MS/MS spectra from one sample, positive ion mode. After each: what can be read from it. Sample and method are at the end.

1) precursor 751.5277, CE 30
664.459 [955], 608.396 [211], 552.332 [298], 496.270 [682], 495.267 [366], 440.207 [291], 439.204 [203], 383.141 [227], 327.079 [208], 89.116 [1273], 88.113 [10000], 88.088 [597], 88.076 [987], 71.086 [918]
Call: Small ions: 88.113 C5H14N+, 88.088 C3H10N3+, 88.076 C4H10NO+.

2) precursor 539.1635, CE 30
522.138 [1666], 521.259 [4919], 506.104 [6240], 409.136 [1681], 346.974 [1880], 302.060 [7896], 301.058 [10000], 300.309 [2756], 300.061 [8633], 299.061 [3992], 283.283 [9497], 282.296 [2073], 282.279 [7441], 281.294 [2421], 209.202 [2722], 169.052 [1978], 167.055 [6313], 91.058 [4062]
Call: Losses from the precursor: NH3 to 522.138.

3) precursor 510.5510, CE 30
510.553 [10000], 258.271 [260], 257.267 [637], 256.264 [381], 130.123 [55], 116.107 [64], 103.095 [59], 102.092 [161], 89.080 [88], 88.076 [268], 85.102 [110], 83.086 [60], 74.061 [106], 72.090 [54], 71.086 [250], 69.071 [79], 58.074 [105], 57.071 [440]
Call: Small ions: 130.123 C7H16NO+, 116.107 C6H14NO+, 102.092 C5H12NO+, 85.102 C6H13+, 83.086 C6H11+.

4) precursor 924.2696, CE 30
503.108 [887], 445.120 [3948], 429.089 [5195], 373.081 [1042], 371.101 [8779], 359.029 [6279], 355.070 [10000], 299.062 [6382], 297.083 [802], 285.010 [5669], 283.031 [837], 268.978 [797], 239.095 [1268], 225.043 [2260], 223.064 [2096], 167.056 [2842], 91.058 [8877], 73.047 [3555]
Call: Likely siloxane background ion. Confidence 0.95.

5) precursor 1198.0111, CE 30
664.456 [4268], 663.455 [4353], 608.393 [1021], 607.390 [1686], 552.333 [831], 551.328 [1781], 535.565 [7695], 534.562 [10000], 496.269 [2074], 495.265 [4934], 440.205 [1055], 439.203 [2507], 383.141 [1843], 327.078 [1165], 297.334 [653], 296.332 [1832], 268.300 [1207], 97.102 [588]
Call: Small ions: 97.102 C7H13+.

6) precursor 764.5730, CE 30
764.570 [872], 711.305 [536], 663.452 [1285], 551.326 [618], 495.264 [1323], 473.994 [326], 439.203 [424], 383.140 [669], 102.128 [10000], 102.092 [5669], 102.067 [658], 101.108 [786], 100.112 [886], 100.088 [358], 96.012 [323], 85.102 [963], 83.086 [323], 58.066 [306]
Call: Small ions: 102.128 C6H16N+, 102.092 C5H12NO+, 102.067 C3H8N3O+, 101.108 C5H13N2+, 100.112 C6H14N+, 85.102 C6H13+.

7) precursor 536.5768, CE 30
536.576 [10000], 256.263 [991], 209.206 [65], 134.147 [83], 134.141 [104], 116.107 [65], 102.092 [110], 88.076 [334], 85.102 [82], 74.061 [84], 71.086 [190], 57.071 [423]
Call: Composition C36H74NO+; not identified further.

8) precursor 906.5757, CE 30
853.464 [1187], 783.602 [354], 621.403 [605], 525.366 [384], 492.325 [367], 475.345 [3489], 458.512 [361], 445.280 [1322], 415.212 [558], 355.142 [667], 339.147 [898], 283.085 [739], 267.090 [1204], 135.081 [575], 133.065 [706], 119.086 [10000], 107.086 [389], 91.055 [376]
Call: Small ions: 135.081 C9H11O+, 119.086 C9H11+.

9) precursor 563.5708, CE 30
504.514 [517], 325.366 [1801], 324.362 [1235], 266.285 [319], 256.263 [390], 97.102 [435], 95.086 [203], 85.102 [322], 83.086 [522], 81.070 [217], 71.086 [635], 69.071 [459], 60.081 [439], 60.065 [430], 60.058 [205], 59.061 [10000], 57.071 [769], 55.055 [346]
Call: Small ions: 83.086 C6H11+, 71.086 C5H11+.

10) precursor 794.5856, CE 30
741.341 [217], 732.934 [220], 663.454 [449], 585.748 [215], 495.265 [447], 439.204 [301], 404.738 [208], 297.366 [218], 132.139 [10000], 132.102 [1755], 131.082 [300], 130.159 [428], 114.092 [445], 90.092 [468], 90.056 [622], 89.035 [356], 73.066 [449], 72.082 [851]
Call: Small ions: 132.139 C7H18NO+, 132.102 C6H14NO2+, 90.056 C3H8NO2+.

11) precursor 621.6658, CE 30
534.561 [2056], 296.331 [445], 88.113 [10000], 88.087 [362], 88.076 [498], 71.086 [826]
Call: Ranked ion formulas (unconfirmed): C41H85N2O+ (score 0.69, explains 67%). Top candidate: [M+H]+ of C41H84N2O. If C41H85N2O+: peaks explained: 88.113 C5H14N+, 88.076 C4H10NO+, 71.086 C5H11+.

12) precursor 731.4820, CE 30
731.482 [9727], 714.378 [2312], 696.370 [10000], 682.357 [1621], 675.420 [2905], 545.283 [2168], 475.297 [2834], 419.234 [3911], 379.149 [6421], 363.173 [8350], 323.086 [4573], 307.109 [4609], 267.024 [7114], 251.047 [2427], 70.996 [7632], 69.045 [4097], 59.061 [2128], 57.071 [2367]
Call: Small ions: 69.045 C3H5N2+.

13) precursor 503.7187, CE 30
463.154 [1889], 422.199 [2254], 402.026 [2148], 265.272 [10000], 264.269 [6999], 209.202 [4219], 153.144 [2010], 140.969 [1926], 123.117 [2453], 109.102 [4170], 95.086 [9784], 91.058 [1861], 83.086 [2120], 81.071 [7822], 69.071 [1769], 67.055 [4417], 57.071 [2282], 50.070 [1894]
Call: Small ions: 123.117 C9H15+, 109.102 C8H13+, 95.086 C7H11+, 83.086 C6H11+, 81.071 C6H9+, 69.071 C5H9+, 67.055 C5H7+.

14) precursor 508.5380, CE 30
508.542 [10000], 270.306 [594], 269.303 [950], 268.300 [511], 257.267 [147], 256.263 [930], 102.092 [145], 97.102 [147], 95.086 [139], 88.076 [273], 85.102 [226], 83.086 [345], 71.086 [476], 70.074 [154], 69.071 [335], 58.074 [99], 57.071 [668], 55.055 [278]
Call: Small ions: 102.092 C5H12NO+, 97.102 C7H13+, 95.086 C7H11+, 88.076 C4H10NO+, 85.102 C6H13+, 83.086 C6H11+, 71.086 C5H11+, 69.071 C5H9+.

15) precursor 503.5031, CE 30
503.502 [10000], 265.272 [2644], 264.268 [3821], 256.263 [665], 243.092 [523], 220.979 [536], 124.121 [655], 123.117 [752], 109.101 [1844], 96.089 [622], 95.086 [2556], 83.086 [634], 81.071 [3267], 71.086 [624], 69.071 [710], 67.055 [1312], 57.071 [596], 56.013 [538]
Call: Small ions: 123.117 C9H15+, 109.101 C8H13+, 95.086 C7H11+, 83.086 C6H11+, 81.071 C6H9+, 71.086 C5H11+, 69.071 C5H9+, 67.055 C5H7+, 57.071 C4H9+, 56.013 C2H2NO+.

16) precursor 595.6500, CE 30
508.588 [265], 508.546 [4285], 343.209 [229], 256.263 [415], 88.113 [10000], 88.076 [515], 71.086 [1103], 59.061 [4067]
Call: Small ions: 88.113 C5H14N+, 88.076 C4H10NO+, 71.086 C5H11+.

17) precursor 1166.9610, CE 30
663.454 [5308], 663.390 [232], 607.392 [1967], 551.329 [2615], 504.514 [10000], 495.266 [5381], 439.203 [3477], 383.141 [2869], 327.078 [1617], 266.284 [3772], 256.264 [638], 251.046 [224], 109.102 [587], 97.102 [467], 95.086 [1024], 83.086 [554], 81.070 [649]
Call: Small ions: 109.102 C8H13+, 95.086 C7H11+, 83.086 C6H11+, 81.070 C6H9+.

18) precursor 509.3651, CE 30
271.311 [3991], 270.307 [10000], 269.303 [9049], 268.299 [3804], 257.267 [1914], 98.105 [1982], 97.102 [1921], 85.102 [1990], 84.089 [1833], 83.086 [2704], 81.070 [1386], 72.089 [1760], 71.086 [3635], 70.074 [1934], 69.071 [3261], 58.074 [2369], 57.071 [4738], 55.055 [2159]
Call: Small ions: 97.102 C7H13+, 85.102 C6H13+, 83.086 C6H11+, 81.070 C6H9+, 71.086 C5H11+, 69.071 C5H9+, 55.055 C4H7+.

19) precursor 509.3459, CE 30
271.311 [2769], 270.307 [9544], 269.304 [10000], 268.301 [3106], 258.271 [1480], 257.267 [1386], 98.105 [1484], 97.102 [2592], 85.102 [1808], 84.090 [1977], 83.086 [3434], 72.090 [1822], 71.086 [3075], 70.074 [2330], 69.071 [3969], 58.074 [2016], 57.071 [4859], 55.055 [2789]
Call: Small ions: 97.102 C7H13+, 85.102 C6H13+.

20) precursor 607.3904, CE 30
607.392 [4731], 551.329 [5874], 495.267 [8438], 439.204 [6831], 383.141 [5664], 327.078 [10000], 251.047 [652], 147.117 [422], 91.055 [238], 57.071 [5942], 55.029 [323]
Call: C38H56O4P+; most likely C38H55O4P as [M+H]+. No structure assigned. Confidence 0.97.
Assigned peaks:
57.071 C4H9+
147.117 C11H15+
251.047 C12H12O4P+
383.141 C22H24O4P+
439.204 C26H32O4P+
495.267 C30H40O4P+
551.329 C34H48O4P+
607.392 C38H56O4P+ precursor
Structure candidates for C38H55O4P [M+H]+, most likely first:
CC(C)(C)c1ccc(OP(=O)(Oc2ccc(C(C)(C)C)cc2C(C)(C)C)Oc2ccc(C(C)(C)C)cc2C(C)(C)C)cc1 (in silico) (0.15)
(2-tert-butylphenyl) bis(2,4-ditert-butylphenyl) phosphate, CC(C)(C)c1ccc(OP(=O)(Oc2ccccc2C(C)(C)C)Oc2ccc(C(C)(C)C)cc2C(C)(C)C)c(C(C)(C)C)c1 (0.14)
something else (0.71)

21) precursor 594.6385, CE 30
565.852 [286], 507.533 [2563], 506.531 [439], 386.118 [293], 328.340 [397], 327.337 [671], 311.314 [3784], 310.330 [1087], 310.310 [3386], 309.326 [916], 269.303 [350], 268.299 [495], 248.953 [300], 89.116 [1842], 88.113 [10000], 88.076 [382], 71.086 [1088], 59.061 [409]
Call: Small ions: 88.113 C5H14N+, 71.086 C5H11+.

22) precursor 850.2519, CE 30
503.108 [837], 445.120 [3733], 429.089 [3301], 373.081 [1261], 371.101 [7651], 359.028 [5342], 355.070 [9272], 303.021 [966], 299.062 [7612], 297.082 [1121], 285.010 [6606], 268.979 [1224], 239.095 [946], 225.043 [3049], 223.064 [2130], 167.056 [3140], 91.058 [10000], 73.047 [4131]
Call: Likely siloxane background ion. Confidence 0.95.

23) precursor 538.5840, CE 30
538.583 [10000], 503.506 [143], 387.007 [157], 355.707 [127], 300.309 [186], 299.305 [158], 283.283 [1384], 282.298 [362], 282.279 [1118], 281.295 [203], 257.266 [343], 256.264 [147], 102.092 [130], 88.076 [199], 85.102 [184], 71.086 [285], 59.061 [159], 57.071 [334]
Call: Tentative composition C36H74NO+. The selected precursor is its M+2 isotope peak.

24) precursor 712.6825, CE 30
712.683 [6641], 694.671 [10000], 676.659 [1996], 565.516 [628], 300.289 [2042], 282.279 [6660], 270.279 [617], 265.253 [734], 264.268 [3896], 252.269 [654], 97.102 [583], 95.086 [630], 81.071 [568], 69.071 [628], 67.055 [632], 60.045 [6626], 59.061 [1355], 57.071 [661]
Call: Composition C44H90NO5+; not identified further.

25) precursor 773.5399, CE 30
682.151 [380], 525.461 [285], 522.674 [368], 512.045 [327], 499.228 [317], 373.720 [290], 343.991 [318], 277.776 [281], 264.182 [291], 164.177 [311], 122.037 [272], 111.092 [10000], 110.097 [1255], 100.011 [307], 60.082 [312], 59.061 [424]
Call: Small ions: 111.092 C6H11N2+, 110.097 C7H12N+.
